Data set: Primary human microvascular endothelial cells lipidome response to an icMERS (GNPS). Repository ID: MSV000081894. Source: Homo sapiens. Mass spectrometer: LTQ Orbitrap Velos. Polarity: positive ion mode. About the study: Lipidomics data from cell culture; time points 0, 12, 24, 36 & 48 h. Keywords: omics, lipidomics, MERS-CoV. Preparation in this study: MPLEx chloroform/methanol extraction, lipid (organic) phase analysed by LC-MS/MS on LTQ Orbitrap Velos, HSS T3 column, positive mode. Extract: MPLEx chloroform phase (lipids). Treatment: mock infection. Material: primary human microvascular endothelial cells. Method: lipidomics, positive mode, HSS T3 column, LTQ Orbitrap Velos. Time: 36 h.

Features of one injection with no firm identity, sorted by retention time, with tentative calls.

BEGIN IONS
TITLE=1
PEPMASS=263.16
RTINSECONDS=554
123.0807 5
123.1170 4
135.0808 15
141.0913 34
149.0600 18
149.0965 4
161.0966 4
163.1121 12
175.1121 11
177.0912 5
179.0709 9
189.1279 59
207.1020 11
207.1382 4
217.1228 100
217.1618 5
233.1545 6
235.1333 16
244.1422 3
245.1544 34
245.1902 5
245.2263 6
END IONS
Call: Small ions: 141.0913 C8H13O2+.

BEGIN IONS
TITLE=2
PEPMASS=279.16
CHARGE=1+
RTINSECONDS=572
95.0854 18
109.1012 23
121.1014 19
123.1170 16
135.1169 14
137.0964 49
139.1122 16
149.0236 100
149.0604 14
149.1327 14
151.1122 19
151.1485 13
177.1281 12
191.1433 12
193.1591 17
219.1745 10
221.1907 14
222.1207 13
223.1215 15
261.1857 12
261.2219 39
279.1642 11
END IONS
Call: Small ions: 151.1485 C11H19+, 151.1122 C10H15O+, 149.1327 C11H17+, 139.1122 C9H15O+, 137.0964 C9H13O+, 135.1169 C10H15+, 123.1170 C9H15+, 121.1014 C9H13+, 109.1012 C8H13+, 95.0854 C7H11+.

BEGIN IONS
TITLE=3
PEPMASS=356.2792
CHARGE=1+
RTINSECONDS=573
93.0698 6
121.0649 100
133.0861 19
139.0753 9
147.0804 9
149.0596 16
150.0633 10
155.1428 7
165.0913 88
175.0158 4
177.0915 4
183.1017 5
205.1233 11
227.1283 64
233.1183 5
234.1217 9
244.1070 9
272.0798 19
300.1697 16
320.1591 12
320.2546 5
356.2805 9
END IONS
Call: Small ions: 93.0698 C7H9+.

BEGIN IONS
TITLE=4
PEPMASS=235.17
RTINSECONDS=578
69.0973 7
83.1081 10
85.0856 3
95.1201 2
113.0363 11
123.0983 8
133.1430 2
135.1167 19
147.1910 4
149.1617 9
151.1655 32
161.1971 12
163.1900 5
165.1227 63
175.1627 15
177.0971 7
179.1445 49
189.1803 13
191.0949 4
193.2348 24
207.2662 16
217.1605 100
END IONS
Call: Small ions: 135.1167 C10H15+.

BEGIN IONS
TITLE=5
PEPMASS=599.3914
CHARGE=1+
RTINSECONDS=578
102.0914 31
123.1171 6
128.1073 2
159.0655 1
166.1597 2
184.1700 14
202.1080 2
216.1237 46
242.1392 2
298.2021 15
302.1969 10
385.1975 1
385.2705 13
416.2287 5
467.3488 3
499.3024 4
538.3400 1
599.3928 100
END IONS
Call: Small ions: 123.1171 C9H15+.

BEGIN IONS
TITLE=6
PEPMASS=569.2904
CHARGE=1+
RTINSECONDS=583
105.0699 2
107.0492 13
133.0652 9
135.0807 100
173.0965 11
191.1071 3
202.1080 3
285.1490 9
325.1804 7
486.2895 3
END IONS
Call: Small ions: 135.0807 C9H11O+.

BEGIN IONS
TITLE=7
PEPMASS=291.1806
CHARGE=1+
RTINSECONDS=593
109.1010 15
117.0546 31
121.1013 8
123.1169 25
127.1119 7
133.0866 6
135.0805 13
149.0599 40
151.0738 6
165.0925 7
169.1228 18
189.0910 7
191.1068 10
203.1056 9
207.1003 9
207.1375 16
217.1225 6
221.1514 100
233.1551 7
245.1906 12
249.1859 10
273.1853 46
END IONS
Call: Small ions: 169.1228 C10H17O2+, 133.0866 C6H13O3+, 123.1169 C9H15+, 117.0546 C5H9O3+, 109.1010 C8H13+.

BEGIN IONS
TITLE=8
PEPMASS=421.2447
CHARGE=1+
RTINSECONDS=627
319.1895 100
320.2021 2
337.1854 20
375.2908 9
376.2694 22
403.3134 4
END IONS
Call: No confident match or formula.

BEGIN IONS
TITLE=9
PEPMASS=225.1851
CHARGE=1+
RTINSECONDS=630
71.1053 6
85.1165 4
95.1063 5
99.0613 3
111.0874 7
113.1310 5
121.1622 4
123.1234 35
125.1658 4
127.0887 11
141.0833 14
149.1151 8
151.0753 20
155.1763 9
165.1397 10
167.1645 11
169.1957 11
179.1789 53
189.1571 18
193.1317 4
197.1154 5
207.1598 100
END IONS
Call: Small ions: 169.1957 C12H25+, 165.1397 C10H17N2+.

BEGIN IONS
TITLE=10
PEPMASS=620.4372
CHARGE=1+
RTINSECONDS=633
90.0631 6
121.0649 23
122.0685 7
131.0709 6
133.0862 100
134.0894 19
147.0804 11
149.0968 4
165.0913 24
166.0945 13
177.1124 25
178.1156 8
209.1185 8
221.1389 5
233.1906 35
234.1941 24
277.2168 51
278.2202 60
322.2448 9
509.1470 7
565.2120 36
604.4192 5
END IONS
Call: Small ions: 133.0862 C6H13O3+, 131.0709 C6H11O3+.

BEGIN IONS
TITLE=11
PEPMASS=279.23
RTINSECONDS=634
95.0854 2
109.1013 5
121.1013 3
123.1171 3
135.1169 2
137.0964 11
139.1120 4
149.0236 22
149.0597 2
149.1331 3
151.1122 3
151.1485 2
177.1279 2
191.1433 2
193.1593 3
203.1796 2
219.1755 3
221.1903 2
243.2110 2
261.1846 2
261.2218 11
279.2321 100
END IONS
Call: Small ions: 135.1169 C10H15+, 121.1013 C9H13+, 109.1013 C8H13+, 95.0854 C7H11+.

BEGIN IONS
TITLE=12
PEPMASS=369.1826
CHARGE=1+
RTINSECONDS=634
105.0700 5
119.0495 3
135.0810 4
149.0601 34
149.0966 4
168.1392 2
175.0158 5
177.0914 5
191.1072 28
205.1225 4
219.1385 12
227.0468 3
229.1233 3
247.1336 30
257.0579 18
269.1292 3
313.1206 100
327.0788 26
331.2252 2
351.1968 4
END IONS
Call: Unknown.

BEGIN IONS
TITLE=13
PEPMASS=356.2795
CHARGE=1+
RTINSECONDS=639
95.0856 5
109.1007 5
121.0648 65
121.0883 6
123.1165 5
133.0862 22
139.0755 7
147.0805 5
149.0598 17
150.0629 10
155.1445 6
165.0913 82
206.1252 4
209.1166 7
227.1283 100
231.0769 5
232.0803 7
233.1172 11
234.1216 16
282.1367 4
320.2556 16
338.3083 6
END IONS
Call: Small ions: 133.0862 C6H13O3+, 123.1165 C9H15+.

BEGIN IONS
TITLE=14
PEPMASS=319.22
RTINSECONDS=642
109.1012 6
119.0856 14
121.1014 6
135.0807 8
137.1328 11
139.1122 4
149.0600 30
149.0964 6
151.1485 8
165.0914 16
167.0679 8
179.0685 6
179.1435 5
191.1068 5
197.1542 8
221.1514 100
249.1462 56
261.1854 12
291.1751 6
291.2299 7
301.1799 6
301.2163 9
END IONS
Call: Small ions: 151.1485 C11H19+, 137.1328 C10H17+, 121.1014 C9H13+, 119.0856 C9H11+, 109.1012 C8H13+.

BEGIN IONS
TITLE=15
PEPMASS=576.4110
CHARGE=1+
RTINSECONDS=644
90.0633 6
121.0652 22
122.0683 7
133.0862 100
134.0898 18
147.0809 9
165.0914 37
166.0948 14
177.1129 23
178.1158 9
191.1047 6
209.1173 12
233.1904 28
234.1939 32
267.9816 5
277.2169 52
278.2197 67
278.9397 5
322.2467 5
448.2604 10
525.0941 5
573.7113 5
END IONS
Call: Small ions: 133.0862 C6H13O3+, 121.0652 C8H9O+.

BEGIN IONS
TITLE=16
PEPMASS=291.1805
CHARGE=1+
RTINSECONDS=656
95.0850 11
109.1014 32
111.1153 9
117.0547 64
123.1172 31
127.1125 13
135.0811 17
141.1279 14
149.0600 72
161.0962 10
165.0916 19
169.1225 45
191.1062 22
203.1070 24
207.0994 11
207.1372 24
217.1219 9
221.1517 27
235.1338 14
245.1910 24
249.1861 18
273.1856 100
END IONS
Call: Small ions: 141.1279 C9H17O+, 127.1125 C8H15O+, 123.1172 C9H15+, 117.0547 C5H9O3+, 109.1014 C8H13+, 95.0850 C7H11+.

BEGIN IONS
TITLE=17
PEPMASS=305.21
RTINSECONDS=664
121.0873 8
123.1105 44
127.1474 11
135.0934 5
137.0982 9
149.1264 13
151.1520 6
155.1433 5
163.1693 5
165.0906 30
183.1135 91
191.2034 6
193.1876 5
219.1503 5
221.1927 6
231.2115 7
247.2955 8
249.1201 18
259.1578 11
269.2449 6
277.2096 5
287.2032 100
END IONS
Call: Small ions: 155.1433 C10H19O+, 127.1474 C9H19+.

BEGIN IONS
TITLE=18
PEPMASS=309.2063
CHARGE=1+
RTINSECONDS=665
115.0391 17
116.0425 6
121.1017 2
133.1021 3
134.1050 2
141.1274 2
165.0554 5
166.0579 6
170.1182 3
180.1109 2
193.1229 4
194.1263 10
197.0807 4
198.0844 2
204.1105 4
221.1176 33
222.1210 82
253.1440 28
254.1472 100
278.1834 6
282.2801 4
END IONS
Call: Small ions: 115.0391 C5H7O3+.

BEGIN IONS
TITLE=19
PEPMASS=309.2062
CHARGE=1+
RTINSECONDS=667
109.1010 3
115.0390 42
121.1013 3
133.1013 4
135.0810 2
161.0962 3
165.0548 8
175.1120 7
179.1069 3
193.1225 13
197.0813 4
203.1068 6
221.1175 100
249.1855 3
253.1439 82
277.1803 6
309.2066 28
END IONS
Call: Small ions: 115.0390 C5H7O3+.

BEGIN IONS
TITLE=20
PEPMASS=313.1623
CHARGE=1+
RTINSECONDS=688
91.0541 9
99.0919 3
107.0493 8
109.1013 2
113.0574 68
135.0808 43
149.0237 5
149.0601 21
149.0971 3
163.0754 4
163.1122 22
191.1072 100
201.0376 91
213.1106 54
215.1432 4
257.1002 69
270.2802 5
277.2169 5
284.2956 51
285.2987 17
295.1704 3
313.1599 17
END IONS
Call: Small ions: 163.1122 C11H15O+, 135.0808 C9H11O+, 107.0493 C7H7O+, 91.0541 C7H7+.

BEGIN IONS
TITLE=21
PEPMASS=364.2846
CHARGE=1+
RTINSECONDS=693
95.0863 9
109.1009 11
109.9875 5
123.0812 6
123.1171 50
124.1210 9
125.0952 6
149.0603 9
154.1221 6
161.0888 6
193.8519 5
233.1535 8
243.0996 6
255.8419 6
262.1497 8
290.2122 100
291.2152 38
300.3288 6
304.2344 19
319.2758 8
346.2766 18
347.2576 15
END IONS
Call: Small ions: 123.1171 C9H15+, 123.0812 C8H11O+, 109.1009 C8H13+, 95.0863 C7H11+.

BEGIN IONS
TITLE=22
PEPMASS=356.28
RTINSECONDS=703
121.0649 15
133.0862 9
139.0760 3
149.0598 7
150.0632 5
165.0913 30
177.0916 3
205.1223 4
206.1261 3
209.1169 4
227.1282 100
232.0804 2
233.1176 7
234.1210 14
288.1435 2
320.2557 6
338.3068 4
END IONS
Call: Small ions: 133.0862 C6H13O3+.
